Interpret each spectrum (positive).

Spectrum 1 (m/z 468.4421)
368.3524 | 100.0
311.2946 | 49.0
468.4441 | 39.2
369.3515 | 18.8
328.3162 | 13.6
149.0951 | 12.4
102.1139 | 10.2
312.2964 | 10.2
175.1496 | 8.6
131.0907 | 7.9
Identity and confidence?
Tentative composition C29H58NO3+. Retention 7.4 min.
Assigned peaks: m/z 468.4441 C29H58NO3+ precursor; m/z 369.3515 C27H45+ loss of C2H13NO3; m/z 368.3524 C23H46NO2+; m/z 311.2946 C20H39O2+; m/z 149.0951 C10H13O+

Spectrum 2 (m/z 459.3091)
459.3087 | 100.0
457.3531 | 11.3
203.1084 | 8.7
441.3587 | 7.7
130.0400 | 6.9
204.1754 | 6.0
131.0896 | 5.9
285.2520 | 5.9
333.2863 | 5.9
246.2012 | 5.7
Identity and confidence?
Tentative composition C28H43O5+. This scan alone may not settle the call. Retention 7.5 min.

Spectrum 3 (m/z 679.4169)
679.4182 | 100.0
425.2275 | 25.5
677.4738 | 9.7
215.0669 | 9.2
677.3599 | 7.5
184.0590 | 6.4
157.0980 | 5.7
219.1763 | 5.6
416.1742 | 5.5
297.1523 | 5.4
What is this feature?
Composition C39H60NaO8+; not identified further. Another ion of the same compound would help confirm this. Retention 7.5 min.

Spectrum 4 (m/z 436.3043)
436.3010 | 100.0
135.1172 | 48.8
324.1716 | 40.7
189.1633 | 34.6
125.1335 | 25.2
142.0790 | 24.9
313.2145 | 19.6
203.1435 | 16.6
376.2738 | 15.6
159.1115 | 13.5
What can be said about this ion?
Tentative composition C25H42NO5+. Retention 7.5 min.

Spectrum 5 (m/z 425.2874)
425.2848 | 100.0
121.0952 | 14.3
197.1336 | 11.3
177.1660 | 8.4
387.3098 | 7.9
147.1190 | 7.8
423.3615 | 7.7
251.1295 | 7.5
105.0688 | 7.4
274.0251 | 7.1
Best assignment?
Tentative composition C22H42NaO6+. Another ion of the same compound would help confirm this. Retention 7.5 min.

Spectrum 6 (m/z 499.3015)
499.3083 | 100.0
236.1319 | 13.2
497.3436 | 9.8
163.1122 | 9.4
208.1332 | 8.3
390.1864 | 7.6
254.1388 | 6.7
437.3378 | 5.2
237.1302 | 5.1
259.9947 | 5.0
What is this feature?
Small ions: 163.1122 C11H15O+. Retention 7.6 min.

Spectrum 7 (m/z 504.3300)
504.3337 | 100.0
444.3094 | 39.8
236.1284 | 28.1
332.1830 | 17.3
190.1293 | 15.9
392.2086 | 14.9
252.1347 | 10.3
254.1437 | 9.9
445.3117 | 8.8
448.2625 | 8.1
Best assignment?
Losses from the precursor: C2H4O2 to 444.3094. Retention 7.6 min.

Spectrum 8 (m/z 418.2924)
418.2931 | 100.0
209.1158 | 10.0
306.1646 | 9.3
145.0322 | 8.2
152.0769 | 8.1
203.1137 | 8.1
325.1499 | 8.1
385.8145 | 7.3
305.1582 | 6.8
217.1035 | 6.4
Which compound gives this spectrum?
Tentative composition C23H41NNaO4+. Another ion of the same compound would help confirm this. Retention 7.6 min.

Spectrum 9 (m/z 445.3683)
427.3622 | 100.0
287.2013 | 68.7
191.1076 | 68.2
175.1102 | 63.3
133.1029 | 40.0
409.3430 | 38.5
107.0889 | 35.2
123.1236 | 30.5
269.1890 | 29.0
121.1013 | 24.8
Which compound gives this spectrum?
Tentative composition C29H49O3+. Retention 7.7 min.

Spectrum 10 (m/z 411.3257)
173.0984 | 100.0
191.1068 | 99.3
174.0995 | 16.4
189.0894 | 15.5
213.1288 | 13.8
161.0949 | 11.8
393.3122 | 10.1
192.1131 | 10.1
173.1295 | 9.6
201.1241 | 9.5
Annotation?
Composition C28H43O2+; not identified further. Retention 7.8 min.

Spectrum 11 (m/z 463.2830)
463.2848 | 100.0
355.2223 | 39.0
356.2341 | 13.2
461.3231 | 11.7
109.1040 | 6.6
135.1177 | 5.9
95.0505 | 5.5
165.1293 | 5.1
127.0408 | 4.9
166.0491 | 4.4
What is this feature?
Tentative composition C28H40NaO4+. This scan alone may not settle the call. Retention 7.8 min.

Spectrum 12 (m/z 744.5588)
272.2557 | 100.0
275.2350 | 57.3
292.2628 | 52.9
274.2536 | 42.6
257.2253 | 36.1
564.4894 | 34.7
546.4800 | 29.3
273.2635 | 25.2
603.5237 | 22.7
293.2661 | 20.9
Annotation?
Probably HexCer 35:2;O4, C41H77NO10, as [M+H]+. Retention 7.9 min.
Assigned peaks: m/z 292.2628 C19H34NO+; m/z 275.2350 C19H31O+; m/z 274.2536 C19H32N+; m/z 272.2557 C16H34NO2+; m/z 257.2253 C19H29+

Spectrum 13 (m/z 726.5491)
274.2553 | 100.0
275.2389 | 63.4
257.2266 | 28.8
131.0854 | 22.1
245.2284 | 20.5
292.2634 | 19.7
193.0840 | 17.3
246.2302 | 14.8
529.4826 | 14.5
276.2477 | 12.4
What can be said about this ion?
Composition C41H76NO9+; not identified further. This scan alone may not settle the call. Retention 8.0 min.

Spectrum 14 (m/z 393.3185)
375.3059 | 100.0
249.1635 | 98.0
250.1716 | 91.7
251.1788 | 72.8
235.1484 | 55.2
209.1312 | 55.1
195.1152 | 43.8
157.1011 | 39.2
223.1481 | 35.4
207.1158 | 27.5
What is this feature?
Tentative composition C28H41O+. Retention 8.0 min.
Assigned peaks: m/z 375.3059 C28H39+ loss of H2O; m/z 251.1788 C19H23+; m/z 249.1635 C19H21+; m/z 235.1484 C18H19+; m/z 223.1481 C17H19+; m/z 209.1312 C16H17+; m/z 207.1158 C16H15+; m/z 195.1152 C15H15+; m/z 157.1011 C12H13+

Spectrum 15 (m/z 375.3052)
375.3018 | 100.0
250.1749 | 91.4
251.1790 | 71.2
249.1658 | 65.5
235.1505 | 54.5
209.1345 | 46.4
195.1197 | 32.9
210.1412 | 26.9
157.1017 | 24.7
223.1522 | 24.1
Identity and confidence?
Tentative composition C28H39+. Another ion of the same compound would help confirm this. Retention 8.0 min.

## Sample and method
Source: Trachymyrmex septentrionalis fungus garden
Acquired on: maXis
Method: C18 UHPLC, maXis Q-TOF ESI
Extract: DCM:MeOH 2:1
Material: fungus garden
Data set: 20180213 NSF FGA metadata MassIVE
MassIVE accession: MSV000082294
